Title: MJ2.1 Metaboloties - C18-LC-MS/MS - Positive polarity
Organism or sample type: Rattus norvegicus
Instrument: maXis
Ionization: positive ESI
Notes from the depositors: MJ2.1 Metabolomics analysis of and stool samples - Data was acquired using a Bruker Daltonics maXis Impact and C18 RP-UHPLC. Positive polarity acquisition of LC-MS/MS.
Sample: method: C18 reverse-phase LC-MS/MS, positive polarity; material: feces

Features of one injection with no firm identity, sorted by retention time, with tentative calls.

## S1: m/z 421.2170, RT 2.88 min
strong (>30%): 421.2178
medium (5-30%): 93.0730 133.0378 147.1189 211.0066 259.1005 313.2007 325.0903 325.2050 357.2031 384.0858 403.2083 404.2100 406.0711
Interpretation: Tentative composition C21H34NaO7+. This scan alone may not settle the call.

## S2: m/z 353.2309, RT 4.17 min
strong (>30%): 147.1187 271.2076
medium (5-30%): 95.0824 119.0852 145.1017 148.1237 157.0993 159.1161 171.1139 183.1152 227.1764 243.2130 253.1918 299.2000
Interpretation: C20H33O5+; most likely C20H32O5 as [M+H]+. No structure assigned. Much of the strong signal is not assigned to this ion.

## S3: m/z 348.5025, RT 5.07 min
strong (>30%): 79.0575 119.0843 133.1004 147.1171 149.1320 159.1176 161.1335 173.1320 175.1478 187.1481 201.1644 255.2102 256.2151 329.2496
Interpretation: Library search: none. No formula scored well. By mass alone: 147.1171 C11H15+, 133.1004 C10H13+.

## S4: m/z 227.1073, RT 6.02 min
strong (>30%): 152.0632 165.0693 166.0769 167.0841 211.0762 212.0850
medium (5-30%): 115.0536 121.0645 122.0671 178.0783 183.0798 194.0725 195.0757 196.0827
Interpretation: Tentative composition C15H15O2+.

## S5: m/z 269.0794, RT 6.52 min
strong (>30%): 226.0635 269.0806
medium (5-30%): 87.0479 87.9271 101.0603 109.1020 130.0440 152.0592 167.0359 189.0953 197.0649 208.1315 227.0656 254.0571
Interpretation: The ion is C16H13O4+. This scan alone may not settle the call.

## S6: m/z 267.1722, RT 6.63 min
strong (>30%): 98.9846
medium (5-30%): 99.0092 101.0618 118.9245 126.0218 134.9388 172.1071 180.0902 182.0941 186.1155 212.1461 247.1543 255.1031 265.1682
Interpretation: Tentative composition C12H28O4P+.

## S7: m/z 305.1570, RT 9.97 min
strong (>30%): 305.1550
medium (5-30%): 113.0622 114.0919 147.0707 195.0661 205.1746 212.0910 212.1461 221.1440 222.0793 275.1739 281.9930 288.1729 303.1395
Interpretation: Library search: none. No formula scored well.

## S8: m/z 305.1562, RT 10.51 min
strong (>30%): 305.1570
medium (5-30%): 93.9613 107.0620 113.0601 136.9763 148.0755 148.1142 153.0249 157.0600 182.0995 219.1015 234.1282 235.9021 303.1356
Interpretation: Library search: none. No formula scored well. By mass alone: 157.0600 C6H9N2O3+, 113.0601 C6H9O2+.
